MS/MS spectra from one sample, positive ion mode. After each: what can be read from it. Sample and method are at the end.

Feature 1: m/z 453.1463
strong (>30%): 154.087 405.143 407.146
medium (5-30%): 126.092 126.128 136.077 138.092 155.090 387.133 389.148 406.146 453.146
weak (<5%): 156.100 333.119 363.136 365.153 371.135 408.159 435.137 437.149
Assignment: Neutral losses: CH4S to 405.143. Fragments with one fitting formula: 154.087 C8H12NO2+, 138.092 C8H12NO+, 136.077 C8H10NO+, 126.128 C8H16N+, 126.092 C7H12NO+. Formula: undetermined. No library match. tR 187 s.

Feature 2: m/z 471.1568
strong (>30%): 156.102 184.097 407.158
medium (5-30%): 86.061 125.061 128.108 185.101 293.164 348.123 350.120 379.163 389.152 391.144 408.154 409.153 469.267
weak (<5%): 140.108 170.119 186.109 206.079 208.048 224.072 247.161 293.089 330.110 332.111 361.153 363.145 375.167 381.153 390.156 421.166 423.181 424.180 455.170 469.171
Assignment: Fragments with one fitting formula: 156.102 C8H14NO2+, 128.108 C7H14NO+. Formula: undetermined. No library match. tR 194 s.

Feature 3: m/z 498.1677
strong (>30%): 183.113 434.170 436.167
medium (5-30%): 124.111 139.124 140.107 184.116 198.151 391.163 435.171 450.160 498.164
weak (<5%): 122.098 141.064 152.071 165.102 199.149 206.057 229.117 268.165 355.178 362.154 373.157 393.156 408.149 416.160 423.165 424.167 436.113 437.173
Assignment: Fragments with one fitting formula: 140.107 C8H14NO+. Tentative formulas, best first: C23H29N3NaO6S+ 0.11. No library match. tR 188 s.

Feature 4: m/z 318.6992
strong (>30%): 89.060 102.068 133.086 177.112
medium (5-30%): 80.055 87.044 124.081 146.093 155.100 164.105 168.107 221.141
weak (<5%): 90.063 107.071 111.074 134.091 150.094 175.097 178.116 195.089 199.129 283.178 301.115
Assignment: Fragments with one fitting formula: 89.060 C4H9O2+, 87.044 C4H7O2+. Formula: undetermined. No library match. tR 193 s.

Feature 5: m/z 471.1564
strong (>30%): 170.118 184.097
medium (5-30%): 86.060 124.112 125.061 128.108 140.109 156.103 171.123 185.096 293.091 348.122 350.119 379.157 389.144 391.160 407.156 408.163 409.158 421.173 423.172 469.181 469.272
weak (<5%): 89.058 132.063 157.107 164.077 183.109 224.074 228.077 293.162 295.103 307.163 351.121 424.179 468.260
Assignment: Fragments with one fitting formula: 170.118 C9H16NO2+, 128.108 C7H14NO+, 124.112 C8H14N+, 86.060 C4H8NO+. Formula: undetermined. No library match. tR 195 s.

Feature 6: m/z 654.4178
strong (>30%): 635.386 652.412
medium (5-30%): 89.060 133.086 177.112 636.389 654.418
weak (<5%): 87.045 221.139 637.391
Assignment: [M+NH4]+ of C28H58O15, probably HO-PEG14-OH, OCCOCCOCCOCCOCCOCCOCCOCCOCCOCCOCCOCCOCCOCCO. The selected precursor is its M+2 isotope peak. tR 193 s.

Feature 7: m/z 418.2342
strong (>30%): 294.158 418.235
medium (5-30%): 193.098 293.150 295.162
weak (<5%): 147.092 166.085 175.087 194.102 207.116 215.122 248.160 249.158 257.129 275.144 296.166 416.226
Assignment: Tentative formulas, best first: C22H32N3O5+ 0.09. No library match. tR 193 s.

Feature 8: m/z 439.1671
strong (>30%): 140.107 [C8H14NO+] 439.167 [precursor]
medium (5-30%): 112.113 [C7H14N+] 124.113 [C8H14N+] 363.170 [C16H28ClN2O5+ (C2H4OS lost)] 403.189 [C18H31N2O6S+ (HCl lost)]
weak (<5%): 110.096 [C7H12N+] 122.097 [C8H12N+] 123.103 126.092 141.111 146.040 150.090 206.057 [C8H13ClNO3+] 224.067 225.159 252.063 [C9H15ClNO5+] 265.157 279.179 291.136 295.165 313.177 349.153 361.155 362.177 377.156 377.182 385.179 386.174 391.168 403.269 404.197 421.153 423.162 437.197 437.232
Assignment: Best ion formula, uncertain: C18H32ClN2O6S+. tR 192 s.

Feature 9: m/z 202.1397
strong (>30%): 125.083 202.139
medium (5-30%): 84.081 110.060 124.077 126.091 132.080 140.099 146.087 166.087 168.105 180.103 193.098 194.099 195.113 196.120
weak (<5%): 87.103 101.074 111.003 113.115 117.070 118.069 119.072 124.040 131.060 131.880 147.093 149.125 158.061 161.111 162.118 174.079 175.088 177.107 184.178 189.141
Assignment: Formula: undetermined. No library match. tR 196 s.

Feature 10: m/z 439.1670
strong (>30%): 439.167 [precursor]
medium (5-30%): 112.112 [C7H14N+] 140.107 [C8H14NO+] 403.188 [C18H31N2O6S+ (HCl lost)]
weak (<5%): 82.066 [C5H8N+] 92.027 110.099 121.066 122.096 124.111 [C8H14N+] 126.092 [C7H12NO+] 126.128 [C8H16N+] 141.111 142.124 [C8H16NO+] 150.090 166.088 177.107 181.099 206.059 [C8H13ClNO3+] 224.068 [C8H15ClNO4+] 252.063 [C9H15ClNO5+] 273.077 313.173 331.142 361.151 [C16H26ClN2O5+ (C2H6OS lost)] 363.173 377.148 [C16H26ClN2O6+ (C2H6S lost)] 385.189 391.129 391.156 393.153 403.275 421.168 423.165 424.165 437.233
Assignment: Best ion formula, uncertain: C18H32ClN2O6S+. tR 193 s.

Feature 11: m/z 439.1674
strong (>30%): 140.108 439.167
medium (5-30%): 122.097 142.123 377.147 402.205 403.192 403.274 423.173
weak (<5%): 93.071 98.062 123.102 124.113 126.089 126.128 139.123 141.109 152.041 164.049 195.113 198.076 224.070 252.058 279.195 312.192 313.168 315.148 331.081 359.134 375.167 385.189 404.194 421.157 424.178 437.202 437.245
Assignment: Neutral losses: H2O to 421.157, HCl to 403.192. Fragments with one fitting formula: 142.123 C8H16NO+, 139.123 C8H15N2+, 126.128 C8H16N+, 124.113 C8H14N+, 122.097 C8H12N+. Formula: undetermined. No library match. tR 196 s.

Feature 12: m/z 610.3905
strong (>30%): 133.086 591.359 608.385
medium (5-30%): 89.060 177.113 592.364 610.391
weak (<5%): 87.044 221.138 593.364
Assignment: Best ion formula, uncertain: C26H58NO14+. The selected precursor is its M+2 isotope peak. tR 190 s.

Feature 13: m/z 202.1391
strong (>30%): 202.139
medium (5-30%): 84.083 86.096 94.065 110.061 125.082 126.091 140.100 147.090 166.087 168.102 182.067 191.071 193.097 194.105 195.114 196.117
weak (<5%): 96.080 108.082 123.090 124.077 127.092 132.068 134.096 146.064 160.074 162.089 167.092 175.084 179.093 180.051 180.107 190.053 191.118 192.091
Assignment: Fragments with one fitting formula: 86.096 C5H12N+. Formula: undetermined. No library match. tR 192 s.

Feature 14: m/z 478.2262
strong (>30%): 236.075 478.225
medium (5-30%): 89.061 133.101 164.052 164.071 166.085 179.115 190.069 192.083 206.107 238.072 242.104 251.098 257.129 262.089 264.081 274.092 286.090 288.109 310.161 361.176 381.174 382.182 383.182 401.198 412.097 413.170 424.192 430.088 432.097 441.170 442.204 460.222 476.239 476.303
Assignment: Neutral losses: 2 H2O to 442.204. Fragments with one fitting formula: 133.101 C10H13+. Formula: undetermined. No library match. tR 195 s.

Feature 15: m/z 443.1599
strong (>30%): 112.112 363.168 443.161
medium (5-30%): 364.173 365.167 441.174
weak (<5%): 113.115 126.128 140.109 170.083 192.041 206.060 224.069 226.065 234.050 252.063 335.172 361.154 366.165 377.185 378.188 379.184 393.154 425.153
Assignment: Fragments with one fitting formula: 126.128 C8H16N+, 112.112 C7H14N+. Formula: undetermined. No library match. tR 188 s.

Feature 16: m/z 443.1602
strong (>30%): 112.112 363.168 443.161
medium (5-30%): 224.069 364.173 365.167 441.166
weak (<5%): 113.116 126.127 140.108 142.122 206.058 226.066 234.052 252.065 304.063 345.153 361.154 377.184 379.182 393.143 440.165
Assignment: Fragments with one fitting formula: 140.108 C8H14NO+, 112.112 C7H14N+. Formula: undetermined. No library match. tR 189 s.

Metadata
Organism or sample type: Homo sapiens
Mass spectrometer: maXis
Study design: Untargeted LC-MS/MS metabolomics of fecal swab samples from a large citizen-science human gut cohort.
This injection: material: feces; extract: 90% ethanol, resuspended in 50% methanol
Data set: AmericanGut3K dataset
Repository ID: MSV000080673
